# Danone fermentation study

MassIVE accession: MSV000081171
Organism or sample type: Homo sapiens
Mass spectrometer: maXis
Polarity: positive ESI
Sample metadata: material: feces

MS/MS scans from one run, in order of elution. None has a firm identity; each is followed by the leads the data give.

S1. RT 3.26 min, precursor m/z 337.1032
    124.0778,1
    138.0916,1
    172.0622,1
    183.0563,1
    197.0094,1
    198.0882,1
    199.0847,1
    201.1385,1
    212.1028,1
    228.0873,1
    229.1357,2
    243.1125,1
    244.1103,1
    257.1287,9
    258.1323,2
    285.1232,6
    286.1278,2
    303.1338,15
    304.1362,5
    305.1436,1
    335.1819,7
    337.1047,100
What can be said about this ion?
Ion formula probably C18H18NaO5+. This scan alone may not settle the call.

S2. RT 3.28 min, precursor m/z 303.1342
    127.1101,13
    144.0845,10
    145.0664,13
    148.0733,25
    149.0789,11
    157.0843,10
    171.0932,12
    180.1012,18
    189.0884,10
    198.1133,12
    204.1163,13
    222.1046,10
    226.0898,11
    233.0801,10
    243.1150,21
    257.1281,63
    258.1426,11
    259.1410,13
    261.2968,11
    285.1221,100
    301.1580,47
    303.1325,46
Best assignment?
Likely formula C16H18N2O4 ([M+H]+, ion C16H19N2O4+).
Annotated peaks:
  303.1325 C16H19N2O4+ precursor
  285.1221 C16H17N2O3+
  257.1281 C15H17N2O2+
  233.0801 C13H13O4+
  198.1133 C10H16NO3+
  180.1012 C10H14NO2+

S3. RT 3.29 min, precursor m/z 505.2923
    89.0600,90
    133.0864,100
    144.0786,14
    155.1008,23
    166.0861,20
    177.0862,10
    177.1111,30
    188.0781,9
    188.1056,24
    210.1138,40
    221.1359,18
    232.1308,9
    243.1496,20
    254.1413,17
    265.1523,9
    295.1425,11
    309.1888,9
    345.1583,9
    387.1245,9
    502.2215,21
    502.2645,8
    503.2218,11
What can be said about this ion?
Low-mass fragments fit 133.0864 C6H13O3+, 89.0600 C4H9O2+. Formula: undetermined. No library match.
